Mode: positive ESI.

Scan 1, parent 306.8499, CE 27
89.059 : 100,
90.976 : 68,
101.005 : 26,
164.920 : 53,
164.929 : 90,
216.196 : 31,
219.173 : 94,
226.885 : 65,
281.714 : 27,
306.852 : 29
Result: Reads as inorganic or metal-containing ion. A better scan would help confirm this. The spectrum may be mixed. Observed at 30 s.

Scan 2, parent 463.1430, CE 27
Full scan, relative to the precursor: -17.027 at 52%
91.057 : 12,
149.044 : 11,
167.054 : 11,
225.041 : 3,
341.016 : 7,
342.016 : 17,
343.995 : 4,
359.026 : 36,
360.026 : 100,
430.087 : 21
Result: Reads as siloxane background ion. A better scan would help confirm this. Observed at 32 s.

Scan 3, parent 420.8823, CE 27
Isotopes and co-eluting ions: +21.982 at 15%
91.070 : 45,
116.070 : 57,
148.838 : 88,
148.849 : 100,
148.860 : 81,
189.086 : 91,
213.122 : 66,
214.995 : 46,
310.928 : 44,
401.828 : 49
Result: Reads as inorganic or metal-containing ion. A better scan would help confirm this. Observed at 33 s.

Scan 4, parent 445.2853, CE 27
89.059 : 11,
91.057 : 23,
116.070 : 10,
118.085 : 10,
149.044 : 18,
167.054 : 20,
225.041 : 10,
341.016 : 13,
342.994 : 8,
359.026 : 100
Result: Reads as siloxane background ion. The spectrum may be mixed. Observed at 34 s.

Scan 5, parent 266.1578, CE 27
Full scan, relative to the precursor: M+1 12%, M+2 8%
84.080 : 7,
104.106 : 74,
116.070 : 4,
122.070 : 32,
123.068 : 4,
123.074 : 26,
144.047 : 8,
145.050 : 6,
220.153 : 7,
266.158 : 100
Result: [M]+ of C11H24NO6; a weak lead is C[N+](C)(C)CCOC1OC(CO)C(O)C(O)C1O or something close to it. Observed at 41 s.
Assigned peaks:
266.158 precursor
220.153 C10H22NO4+ (CH2O2 lost)
145.050 C6H9O4+
116.070 C5H10NO2+
104.106 C5H14NO+
84.080 C5H10N+
Chance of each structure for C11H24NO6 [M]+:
C[N+](C)(C)CCOC1OC(CO)C(O)C(O)C1O: 0.50
C[N+](C)(C)CCOCC1OC(O)C(O)C(O)C1O: 0.07
C[N+](C)(C)CCOC1(CO)OC(CO)C(O)C1O (in silico): 0.03
other: 0.40

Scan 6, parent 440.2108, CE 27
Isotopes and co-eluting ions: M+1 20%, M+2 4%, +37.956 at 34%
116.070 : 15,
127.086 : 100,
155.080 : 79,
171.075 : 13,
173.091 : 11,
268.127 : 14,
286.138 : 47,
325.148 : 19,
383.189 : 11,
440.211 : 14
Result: Likely NCC(=O)N1CCCC1C(=O)N1CC(O)CC1C(=O)NCC(=O)N1CCCC1C(=O)O or a close isomer (C19H29N5O7, [M+H]+). Observed at 42 s.
Assigned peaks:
440.211 precursor
383.189 C17H27N4O6+ (C2H3NO lost)
325.148 C14H21N4O5+
286.138 C12H20N3O5+
268.127 C12H18N3O4+
173.091 C7H13N2O3+
171.075 C7H11N2O3+
155.080 C7H11N2O2+
127.086 C6H11N2O+
116.070 C5H10NO2+
Chance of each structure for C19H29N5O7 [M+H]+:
NCC(=O)N1CCCC1C(=O)N1CC(O)CC1C(=O)NCC(=O)N1CCCC1C(=O)O: 0.72
other: 0.28

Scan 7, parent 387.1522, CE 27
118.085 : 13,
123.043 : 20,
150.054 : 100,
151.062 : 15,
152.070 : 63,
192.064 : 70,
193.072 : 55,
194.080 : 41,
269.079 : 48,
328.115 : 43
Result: [M+H]+ of C20H22N2O6; a weak lead is N-Acetyldopamine dimer-3, CC(=O)NCCc1ccc2c(c1)OC(NC(C)=O)C(c1ccc(O)c(O)c1)O2 or something close to it. A better scan would help confirm this. The spectrum may be mixed. Observed at 43 s.
Assigned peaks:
328.115 C18H18NO5+ (C2H5NO lost)
269.079 C16H13O4+
194.080 C10H12NO3+
192.064 C10H10NO3+
152.070 C8H10NO2+
150.054 C8H8NO2+
123.043 C7H7O2+
118.085 C5H12NO2+
Chance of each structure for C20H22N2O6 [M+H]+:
N-Acetyldopamine dimer-3, CC(=O)NCCc1ccc2c(c1)OC(NC(C)=O)C(c1ccc(O)c(O)c1)O2: 0.31
N-Acetyldopamine dimer-1, CC(=O)NCCc1ccc2c(c1)OC(c1ccc(O)c(O)c1)C(NC(C)=O)O2: 0.29
other: 0.40

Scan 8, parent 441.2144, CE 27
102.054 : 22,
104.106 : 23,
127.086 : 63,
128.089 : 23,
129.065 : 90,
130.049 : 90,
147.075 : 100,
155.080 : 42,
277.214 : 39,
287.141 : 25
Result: [M+H]+ of C19H29N5O7; a weak lead is NCC(=O)N1CCCC1C(=O)N1CC(O)CC1C(=O)NCC(=O)N1CCCC1C(=O)O or something close to it. What was isolated is the M+1 isotope of that ion. The spectrum may be mixed. Observed at 43 s.

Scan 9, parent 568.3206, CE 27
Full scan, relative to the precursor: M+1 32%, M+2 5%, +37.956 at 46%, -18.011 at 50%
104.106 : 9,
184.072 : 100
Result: Tentatively the lipid PC 18:1;O2 (C26H50NO10P, [M+H]+). Observed at 44 s.
Assigned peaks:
184.072 C5H15NO4P+
104.106 C5H14NO+

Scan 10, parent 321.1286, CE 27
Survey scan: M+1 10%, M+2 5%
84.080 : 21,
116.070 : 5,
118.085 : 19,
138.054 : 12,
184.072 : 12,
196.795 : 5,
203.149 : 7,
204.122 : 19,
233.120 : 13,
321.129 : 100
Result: Fragments with one fitting formula: 118.085 C5H12NO2+, 116.070 C5H10NO2+, 84.080 C5H10N+. Commonly read as 84.080 (lysine or pipecolate immonium), though other structures fit. Tentative formulas, best first: C12H21N2O8+ (68% of fragment height). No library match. Observed at 44 s.

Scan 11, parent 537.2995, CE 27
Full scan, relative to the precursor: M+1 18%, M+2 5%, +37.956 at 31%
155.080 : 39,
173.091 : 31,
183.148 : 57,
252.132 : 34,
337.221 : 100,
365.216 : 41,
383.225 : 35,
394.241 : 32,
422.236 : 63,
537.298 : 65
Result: [M+H]+ of C25H40N6O7; a weak lead is CCC(C)C(NC(=O)C1CCCN1C(=O)CNC(=O)C1CCCN1)C(=O)NCC(=O)N1CCCC1C(=O)O or something close to it. Class: Polypeptides. Observed at 45 s.
Assigned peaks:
537.298 precursor
422.236 C20H32N5O5+
394.241 C19H32N5O4+
252.132 C12H18N3O3+
183.148 C10H19N2O+
173.091 C7H13N2O3+
155.080 C7H11N2O2+
Chance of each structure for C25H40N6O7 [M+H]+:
CCC(C)C(NC(=O)C1CCCN1C(=O)CNC(=O)C1CCCN1)C(=O)NCC(=O)N1CCCC1C(=O)O: 0.29
CC(C)CC(NC(=O)C1CCCN1C(=O)CNC(=O)C1CCCN1)C(=O)NCC(=O)N1CCCC1C(=O)O (in silico): 0.07
other: 0.64

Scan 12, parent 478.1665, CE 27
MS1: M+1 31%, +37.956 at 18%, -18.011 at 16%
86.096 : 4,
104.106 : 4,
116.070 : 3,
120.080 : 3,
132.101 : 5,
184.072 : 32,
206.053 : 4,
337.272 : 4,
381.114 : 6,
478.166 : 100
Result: Fragments with one fitting formula: 116.070 C5H10NO2+, 104.106 C5H14NO+, 86.096 C5H12N+. No confident formula. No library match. Observed at 45 s.

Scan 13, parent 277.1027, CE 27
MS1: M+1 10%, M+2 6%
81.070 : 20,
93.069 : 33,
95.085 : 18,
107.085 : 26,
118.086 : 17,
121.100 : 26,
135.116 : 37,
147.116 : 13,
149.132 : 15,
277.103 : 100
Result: Best ion formula, uncertain: C10H17N2O7+. The call may need more than this one scan. Observed at 46 s.
Assigned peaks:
277.103 precursor
121.100 C9H13+
118.086 C5H12NO2+
107.085 C8H11+
95.085 C7H11+
93.069 C7H9+
81.070 C6H9+
Chance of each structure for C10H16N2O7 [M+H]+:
.gamma.-Glutamyl-L-glutamic Acid, NC(CCC(=O)NC(CCC(=O)O)C(=O)O)C(=O)O: 0.07
Glu-glu, NC(CCC(=O)O)C(=O)NC(CCC(=O)O)C(=O)O: 0.04
other: 0.89

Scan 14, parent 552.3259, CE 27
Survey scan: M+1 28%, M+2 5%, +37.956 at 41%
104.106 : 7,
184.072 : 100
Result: Tentatively the lipid LPC 18:2;O2 (C26H50NO9P, [M+H]+). Observed at 46 s.
Assigned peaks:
184.072 C5H15NO4P+
104.106 C5H14NO+

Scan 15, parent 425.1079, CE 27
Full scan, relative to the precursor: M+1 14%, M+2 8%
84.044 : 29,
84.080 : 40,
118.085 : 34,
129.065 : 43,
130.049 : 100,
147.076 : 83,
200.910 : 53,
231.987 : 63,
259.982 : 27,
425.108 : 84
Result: Fragments with one fitting formula: 118.085 C5H12NO2+, 84.080 C5H10N+. Commonly read as 84.080 (lysine or pipecolate immonium), though other structures fit. No confident formula. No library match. Observed at 46 s.

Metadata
Sample origin: Helicoverpa armigera
Mass spectrometer: Thermo Fusion Tribrid Orbitrap
Method: positive mode
Material: whole larvae
Medium: artificial diet
Time: late response (48 h)
Treatment: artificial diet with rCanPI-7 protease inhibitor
Sample metadata: sample source: Late
Project: Metabolic and Lipidomic Trade-offs in Helicoverpa armigera: Dynamics Under Plant Protease Inhibitor-Induced Stress
Repository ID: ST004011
